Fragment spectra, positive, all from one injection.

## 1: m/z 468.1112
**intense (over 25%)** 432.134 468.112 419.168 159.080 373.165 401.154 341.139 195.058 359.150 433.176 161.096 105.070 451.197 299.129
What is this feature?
Small ions: 159.080 C11H11O+, 105.070 C8H9+. RT = 487 s

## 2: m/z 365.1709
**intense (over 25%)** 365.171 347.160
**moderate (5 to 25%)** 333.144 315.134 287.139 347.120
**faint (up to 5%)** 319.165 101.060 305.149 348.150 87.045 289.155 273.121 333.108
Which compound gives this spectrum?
The ion is C18H25N2O6+. RT = 225 s

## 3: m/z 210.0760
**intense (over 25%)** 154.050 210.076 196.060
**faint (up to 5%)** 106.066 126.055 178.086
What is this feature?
Ion C10H12NO4+, likely [M+H]+ of C10H11NO4; structure open. RT = 342 s.
Peak formulas, by exact mass: 210.076 = precursor; 196.060 = C9H10NO4+ loss of CH2; 154.050 = C7H8NO3+ loss of C3H4O

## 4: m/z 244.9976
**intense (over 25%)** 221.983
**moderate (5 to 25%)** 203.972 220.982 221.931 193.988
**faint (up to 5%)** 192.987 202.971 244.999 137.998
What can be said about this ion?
Reads as inorganic or metal-containing ion. RT = 32 s

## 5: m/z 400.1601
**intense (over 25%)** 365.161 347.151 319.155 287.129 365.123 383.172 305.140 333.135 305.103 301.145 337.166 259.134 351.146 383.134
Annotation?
Ion C18H26NO9+, likely [M+NH4]+ of C18H22O9; structure open. RT = 327 s.
Peak formulas, by exact mass: 383.134 = C18H23O9+ loss of NH3; 365.123 = C18H21O8+ loss of H2O + NH3; 305.140 = C17H21O5+ loss of CH5NO4; 305.103 = C16H17O6+ loss of C2H9NO3; 287.129 = C17H19O4+; 259.134 = C16H19O3+

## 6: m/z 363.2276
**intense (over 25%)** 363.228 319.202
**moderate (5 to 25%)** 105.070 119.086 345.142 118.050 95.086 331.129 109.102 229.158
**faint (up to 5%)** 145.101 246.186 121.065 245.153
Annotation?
Formula candidates: C20H31N2O4+, score 0.65. Top candidate: [M+H]+ of C20H30N2O4. If C20H31N2O4+: fragment formulas: 319.202 C18H27N2O3+, 246.186 C16H24NO+, 145.101 C11H13+, 121.065 C8H9O+, 119.086 C9H11+, 118.050 C4H8NO3+, 109.102 C8H13+, 105.070 C8H9+, 95.086 C7H11+. RT = 249 s

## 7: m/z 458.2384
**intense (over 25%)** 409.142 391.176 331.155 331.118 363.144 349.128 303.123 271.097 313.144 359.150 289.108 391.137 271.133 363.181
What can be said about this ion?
Ion C22H36NO9+, likely [M+NH4]+ of C22H32O9; structure open. Some main peaks are unassigned, so the spectrum may be mixed. RT = 469 s

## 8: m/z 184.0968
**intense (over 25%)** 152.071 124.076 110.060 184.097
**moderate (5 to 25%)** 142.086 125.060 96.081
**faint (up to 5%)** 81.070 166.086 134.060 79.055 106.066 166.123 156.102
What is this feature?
Ion C9H14NO3+, likely [M+H]+ of C9H13NO3; structure open. RT = 215 s.
Peak formulas, by exact mass: 184.097 = precursor; 152.071 = C8H10NO2+ loss of CH4O; 142.086 = C7H12NO2+ loss of C2H2O; 125.060 = C7H9O2+ loss of C2H5NO; 124.076 = C7H10NO+ loss of C2H4O2; 110.060 = C6H8NO+ loss of C3H6O2; 96.081 = C6H10N+ loss of C3H4O3; 81.070 = C6H9+

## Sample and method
Source given for the study: environmental samples
Instrument: Q Exactive
Material: seawater dissolved organic matter
Extract: solid-phase extraction, PPL cartridge
Setting: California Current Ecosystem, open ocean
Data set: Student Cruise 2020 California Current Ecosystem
